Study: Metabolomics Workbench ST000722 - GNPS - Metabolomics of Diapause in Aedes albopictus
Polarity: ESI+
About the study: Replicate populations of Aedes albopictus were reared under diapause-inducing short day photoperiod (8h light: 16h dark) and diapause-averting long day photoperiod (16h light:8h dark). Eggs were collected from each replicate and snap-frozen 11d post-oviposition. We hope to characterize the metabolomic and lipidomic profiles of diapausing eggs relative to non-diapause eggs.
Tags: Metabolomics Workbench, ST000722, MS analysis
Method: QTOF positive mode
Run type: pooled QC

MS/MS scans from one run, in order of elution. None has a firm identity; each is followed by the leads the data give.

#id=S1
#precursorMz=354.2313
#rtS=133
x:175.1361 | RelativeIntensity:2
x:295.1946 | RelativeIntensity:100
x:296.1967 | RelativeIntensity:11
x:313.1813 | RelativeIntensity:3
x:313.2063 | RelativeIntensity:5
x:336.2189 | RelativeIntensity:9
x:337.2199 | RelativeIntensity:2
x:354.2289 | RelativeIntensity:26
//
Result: Formula candidates: C16H36NO5S+, score 0.11. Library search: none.

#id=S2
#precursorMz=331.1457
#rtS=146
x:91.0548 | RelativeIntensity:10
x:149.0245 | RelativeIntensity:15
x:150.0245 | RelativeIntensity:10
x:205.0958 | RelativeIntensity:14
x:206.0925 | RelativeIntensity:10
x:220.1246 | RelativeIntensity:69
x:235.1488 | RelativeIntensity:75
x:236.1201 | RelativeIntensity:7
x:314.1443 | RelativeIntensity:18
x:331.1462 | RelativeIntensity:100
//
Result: Small ions: 91.0548 C7H7+. Formula candidates: C18H23N2O2S+, score 0.18. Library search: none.

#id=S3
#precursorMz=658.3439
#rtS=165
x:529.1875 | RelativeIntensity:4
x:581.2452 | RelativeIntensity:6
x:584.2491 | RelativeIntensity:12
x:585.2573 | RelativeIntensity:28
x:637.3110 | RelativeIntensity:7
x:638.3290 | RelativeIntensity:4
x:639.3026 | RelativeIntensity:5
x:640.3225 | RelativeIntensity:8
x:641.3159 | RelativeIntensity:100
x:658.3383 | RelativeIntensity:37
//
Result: Losses from the precursor: NH3 to 641.3159. Formula candidates: C39H46F2N3O4+, score 0.10. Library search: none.

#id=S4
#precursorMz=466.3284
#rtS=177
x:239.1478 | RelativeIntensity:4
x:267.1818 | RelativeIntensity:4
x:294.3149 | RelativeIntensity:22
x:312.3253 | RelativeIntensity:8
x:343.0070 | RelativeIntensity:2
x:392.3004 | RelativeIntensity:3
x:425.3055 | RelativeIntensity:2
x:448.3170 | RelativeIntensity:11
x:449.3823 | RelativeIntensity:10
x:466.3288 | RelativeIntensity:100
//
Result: C23H49NO6P+; most likely C23H48NO6P as [M+H]+. No structure assigned. Class: Glycerophospholipids.
Ranked candidates for C23H48NO6P [M+H]+: CCCCCCCCC=CCCCCCCCCNCCOP(=O)(O)OCC(O)CO (in silico) 11%; CCCCCCCCC=CCCCCCCCCC(CN)OP(=O)(O)OCC(O)CO 6%; other 83%
Assigned peaks: 294.3149 = C20H40N+ (loss of C3H9O6P); 312.3253 = C20H42NO+ (loss of C3H7O5P); 448.3170 = C23H47NO5P+ (loss of H2O); 466.3288 = C23H49NO6P+ (precursor)

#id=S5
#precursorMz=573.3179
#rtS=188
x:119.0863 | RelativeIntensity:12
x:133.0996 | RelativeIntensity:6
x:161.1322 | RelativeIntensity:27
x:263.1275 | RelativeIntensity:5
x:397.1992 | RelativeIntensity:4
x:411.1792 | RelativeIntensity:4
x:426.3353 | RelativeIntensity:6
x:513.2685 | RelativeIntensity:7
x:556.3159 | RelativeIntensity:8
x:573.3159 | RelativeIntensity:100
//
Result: Small ions: 161.1322 C12H17+, 119.0863 C9H11+. No formula scored well. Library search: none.

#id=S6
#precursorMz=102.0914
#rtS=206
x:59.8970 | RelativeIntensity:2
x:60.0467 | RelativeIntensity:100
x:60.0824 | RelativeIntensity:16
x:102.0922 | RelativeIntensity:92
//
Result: Tentative composition C5H12NO+.

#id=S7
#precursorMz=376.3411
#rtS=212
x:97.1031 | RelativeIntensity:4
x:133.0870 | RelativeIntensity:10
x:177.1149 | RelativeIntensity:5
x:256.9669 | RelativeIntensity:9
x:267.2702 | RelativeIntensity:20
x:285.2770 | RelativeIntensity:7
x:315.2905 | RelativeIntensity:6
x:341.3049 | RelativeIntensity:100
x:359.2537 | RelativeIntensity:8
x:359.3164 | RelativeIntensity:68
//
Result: Losses from the precursor: H2O + NH3 to 341.3049. Formula candidates: C21H46NO4+, score 0.91. If right, neutral C21H42O4, [M+NH4]+. Under C21H46NO4+: fragment formulas: 359.3164 C21H43O4+, 341.3049 C21H41O3+, 315.2905 C19H39O3+, 285.2770 C18H37O2+. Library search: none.

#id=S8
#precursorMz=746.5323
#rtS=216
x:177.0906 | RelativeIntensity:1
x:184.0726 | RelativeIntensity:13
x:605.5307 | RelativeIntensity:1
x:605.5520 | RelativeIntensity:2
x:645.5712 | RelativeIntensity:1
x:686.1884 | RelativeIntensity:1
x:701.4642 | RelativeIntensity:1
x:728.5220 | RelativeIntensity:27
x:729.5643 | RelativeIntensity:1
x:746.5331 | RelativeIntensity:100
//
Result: Probably PC 32:2;O, C40H76NO9P, as [M+H]+.
Assigned peaks: 184.0726 = C5H15NO4P+; 605.5520 = C39H73O4+ (loss of CH4NO5P); 728.5220 = C40H75NO8P+ (loss of H2O); 746.5331 = C40H77NO9P+ (precursor)

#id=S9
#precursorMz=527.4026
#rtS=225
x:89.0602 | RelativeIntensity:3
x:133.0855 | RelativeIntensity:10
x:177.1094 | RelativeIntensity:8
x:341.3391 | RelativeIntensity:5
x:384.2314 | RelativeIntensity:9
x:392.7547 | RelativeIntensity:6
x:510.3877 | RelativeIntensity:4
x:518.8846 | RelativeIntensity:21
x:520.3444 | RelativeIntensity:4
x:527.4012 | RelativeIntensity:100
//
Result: Small ions: 89.0602 C4H9O2+. Commonly read as 89.0602 (polyethylene glycol unit), though other structures fit. No formula scored well. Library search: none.

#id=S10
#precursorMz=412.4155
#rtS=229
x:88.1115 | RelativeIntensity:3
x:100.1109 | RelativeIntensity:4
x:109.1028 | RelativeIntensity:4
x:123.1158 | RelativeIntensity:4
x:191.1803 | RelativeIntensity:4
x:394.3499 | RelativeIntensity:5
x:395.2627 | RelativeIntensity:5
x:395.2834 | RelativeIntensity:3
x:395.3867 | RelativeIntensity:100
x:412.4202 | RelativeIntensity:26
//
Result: Formula candidates: C26H54NO2+, score 0.85. If right, neutral C26H53NO2, [M+H]+. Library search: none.

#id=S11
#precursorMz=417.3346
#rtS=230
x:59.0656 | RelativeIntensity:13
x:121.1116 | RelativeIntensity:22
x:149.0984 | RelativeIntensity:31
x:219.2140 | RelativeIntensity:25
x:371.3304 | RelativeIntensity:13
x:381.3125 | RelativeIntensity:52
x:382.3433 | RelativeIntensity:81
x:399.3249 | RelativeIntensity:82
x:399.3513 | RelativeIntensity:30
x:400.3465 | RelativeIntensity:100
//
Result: Losses from the precursor: H2O to 399.3249, 2 H2O to 381.3125, CH2O2 to 371.3304. No formula scored well. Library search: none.

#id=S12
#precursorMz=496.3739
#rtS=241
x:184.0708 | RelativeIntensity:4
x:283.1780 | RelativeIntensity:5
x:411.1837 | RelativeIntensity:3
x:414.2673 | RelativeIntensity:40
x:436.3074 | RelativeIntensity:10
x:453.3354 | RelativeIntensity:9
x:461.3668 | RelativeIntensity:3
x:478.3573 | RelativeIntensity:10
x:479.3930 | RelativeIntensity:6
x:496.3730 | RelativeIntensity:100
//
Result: Tentative composition C25H55NO6P+. A better scan would help confirm this.

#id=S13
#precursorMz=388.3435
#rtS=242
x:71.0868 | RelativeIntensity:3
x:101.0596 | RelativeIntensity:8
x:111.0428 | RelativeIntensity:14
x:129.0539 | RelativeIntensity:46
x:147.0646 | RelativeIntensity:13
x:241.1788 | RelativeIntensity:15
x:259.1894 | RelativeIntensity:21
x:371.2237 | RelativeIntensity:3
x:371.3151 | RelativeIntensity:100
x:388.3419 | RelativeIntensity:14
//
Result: [M+NH4]+ of C22H42O4, probably Di(2-ethylhexyl) adipate, CCCCC(CC)COC(=O)CCCCC(=O)OCC(CC)CCCC.
Ranked candidates for C22H42O4 [M+NH4]+: Di(2-ethylhexyl) adipate, CCCCC(CC)COC(=O)CCCCC(=O)OCC(CC)CCCC 85%; Dioctyl adipate, CCCCCCCCOC(=O)CCCCC(=O)OCCCCCCCC 7%; other 8%
Assigned peaks: 101.0596 = C5H9O2+; 129.0539 = C6H9O3+; 147.0646 = C6H11O4+; 259.1894 = C14H27O4+ (loss of C8H19N); 371.3151 = C22H43O4+ (loss of NH3); 388.3419 = C22H46NO4+ (precursor)

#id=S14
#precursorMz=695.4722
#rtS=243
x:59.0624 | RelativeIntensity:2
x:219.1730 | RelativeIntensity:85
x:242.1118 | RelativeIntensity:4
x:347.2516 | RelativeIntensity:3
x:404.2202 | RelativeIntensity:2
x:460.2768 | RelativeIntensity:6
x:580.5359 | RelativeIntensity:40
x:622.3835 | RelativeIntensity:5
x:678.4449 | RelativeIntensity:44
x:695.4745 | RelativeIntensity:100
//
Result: Tentative composition C40H63N4O6+.
Assigned peaks: 622.3835 = C36H52N3O6+ (loss of C4H11N); 678.4449 = C40H60N3O6+ (loss of NH3); 695.4745 = C40H63N4O6+ (precursor)

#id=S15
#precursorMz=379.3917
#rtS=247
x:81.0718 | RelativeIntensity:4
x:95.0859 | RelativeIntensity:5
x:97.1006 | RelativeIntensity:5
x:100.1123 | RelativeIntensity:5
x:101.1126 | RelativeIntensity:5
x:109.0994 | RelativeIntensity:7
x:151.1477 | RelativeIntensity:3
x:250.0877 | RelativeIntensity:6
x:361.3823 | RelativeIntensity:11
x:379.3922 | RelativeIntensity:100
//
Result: Losses from the precursor: H2O to 361.3823. Small ions: 151.1477 C11H19+, 100.1123 C6H14N+, 97.1006 C7H13+, 95.0859 C7H11+. No formula scored well. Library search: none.

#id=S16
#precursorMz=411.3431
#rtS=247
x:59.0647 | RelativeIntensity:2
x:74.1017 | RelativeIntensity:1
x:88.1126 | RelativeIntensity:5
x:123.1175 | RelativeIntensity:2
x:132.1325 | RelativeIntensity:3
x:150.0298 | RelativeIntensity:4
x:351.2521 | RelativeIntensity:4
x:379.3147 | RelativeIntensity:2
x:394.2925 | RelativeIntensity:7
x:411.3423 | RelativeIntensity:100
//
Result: Small ions: 123.1175 C9H15+, 88.1126 C5H14N+. No formula scored well. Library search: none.

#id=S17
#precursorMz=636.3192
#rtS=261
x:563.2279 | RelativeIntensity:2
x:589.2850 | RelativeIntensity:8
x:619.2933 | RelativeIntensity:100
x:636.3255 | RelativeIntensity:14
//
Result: Losses from the precursor: NH3 to 619.2933. Formula candidates: C33H50NO9S+, score 0.22. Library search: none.

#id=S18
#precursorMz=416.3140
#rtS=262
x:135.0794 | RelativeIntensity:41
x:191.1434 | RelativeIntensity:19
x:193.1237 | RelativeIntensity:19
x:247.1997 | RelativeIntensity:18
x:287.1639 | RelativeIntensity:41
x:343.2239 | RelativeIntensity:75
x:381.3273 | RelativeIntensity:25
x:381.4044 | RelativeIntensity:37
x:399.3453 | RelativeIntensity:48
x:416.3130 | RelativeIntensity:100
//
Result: Tentative composition C26H42NO3+. A better scan would help confirm this.

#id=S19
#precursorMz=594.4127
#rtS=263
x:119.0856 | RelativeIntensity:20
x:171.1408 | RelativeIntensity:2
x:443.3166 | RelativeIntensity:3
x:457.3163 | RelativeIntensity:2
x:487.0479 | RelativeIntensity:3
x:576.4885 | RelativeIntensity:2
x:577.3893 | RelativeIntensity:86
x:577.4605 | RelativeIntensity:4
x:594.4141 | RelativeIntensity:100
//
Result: Small ions: 119.0856 C9H11+. Formula candidates: C37H56NO5+, score 0.27. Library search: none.

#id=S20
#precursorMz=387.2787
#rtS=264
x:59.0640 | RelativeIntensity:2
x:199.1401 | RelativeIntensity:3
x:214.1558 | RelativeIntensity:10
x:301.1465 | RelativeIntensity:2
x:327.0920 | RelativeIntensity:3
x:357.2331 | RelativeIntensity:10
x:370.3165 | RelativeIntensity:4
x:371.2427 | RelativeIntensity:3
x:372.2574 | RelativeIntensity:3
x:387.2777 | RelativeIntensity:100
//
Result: Tentative composition C27H35N2+.

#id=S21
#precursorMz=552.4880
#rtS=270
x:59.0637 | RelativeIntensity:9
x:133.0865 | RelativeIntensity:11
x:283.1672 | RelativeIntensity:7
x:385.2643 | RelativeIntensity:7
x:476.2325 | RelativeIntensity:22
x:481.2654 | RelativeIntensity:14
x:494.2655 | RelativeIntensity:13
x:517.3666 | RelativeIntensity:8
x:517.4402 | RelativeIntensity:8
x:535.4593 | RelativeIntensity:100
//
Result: Losses from the precursor: NH3 to 535.4593. Small ions: 133.0865 C6H13O3+. No formula scored well. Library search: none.

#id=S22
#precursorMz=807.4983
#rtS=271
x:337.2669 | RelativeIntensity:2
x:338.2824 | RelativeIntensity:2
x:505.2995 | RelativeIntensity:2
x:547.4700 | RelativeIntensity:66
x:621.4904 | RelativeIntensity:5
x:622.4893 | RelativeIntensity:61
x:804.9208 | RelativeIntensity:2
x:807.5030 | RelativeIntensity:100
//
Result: Tentative composition C41H76O13P+.
Assigned peaks: 547.4700 = C35H63O4+; 621.4904 = C34H69O9+ (loss of C7H7O4P); 807.5030 = C41H76O13P+ (precursor)

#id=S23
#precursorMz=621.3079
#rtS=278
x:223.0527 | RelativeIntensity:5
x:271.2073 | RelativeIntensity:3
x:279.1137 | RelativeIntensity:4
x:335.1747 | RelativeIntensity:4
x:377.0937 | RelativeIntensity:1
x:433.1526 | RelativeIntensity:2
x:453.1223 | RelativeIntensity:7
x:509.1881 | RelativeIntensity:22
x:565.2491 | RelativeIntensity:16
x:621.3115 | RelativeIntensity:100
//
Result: C33H51O7P2+; most likely C33H50O7P2 as [M+H]+. No structure assigned.
Ranked candidates for C33H50O7P2 [M+H]+: CC(C)(C)c1ccc(OP2OCC3(CO2)COP(=O)(Oc2ccc(C(C)(C)C)cc2C(C)(C)C)OC3)c(C(C)(C)C)c1 30%; CC(C)(C)c1ccc(OP2(=O)OCC3(CO2)COP(=O)(c2ccc(C(C)(C)C)cc2C(C)(C)C)OC3)c(C(C)(C)C)c1 (in silico) 4%; other 66%
Assigned peaks: 223.0527 = C11H12O3P+; 279.1137 = C15H20O3P+; 335.1747 = C12H33O6P2+; 433.1526 = C19H31O7P2+ (loss of C14H20); 453.1223 = C21H27O7P2+ (loss of C12H24); 565.2491 = C29H43O7P2+ (loss of C4H8); 621.3115 = C33H51O7P2+ (precursor)

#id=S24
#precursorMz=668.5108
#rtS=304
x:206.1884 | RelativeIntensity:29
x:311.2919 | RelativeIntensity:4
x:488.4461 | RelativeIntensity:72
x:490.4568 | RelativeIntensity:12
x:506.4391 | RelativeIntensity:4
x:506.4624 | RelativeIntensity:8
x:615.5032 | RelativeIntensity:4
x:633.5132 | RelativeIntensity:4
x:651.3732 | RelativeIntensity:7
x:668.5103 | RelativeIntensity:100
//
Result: Probably HexCer 32:3;O2, C38H69NO8, as [M+H]+. A better scan would help confirm this.
Assigned peaks: 488.4461 = C32H58NO2+ (loss of C6H12O6); 506.4391 = C28H60NO6+ (loss of C10H10O2); 668.5103 = C38H70NO8+ (precursor)

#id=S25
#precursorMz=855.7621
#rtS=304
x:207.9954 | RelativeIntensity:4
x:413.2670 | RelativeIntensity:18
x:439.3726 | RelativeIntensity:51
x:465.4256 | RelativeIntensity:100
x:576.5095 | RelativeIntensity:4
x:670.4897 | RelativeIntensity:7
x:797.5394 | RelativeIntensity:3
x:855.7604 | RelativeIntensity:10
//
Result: C50H104NaO8+; most likely C25H52O4 as [2M+Na]+. No structure assigned. This ion alone may not settle the call.
Assigned peaks: 465.4256 = C28H58NaO3+; 855.7604 = C50H104NaO8+ (precursor)

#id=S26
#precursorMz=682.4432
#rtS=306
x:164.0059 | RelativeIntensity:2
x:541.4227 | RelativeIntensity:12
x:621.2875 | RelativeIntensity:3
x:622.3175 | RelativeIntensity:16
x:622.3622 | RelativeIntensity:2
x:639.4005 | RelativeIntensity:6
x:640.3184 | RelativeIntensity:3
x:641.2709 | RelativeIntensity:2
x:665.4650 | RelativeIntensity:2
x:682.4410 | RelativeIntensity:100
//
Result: Composition C35H66NNaO8P+; not identified further. A better scan would help confirm this.

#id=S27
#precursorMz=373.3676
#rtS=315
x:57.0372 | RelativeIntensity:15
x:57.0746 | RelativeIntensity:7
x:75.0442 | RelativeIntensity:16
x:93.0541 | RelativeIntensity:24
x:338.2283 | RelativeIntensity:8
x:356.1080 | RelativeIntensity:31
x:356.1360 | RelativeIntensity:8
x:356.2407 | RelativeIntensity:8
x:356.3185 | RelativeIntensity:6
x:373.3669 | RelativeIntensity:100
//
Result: Tentative composition C23H49O3+.

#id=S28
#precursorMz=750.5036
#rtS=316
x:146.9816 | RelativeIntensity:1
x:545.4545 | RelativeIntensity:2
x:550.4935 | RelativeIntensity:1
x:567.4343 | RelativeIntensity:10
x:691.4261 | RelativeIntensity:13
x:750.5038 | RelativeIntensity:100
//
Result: Composition C40H74NNaO8P+; not identified further.

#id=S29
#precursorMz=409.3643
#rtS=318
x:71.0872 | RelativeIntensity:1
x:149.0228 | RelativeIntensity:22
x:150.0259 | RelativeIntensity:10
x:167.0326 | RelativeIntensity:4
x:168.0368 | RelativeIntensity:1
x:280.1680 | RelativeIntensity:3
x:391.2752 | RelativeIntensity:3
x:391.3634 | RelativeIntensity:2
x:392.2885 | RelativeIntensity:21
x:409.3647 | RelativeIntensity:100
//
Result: Tentative composition C24H50NaO3+. This ion alone may not settle the call.

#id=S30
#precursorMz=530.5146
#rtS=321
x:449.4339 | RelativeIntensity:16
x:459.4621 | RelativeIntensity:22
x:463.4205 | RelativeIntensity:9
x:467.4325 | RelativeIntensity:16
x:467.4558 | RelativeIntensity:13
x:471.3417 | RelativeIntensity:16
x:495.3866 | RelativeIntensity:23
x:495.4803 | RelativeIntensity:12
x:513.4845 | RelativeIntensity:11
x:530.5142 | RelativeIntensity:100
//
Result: Tentative composition C32H68NO4+.
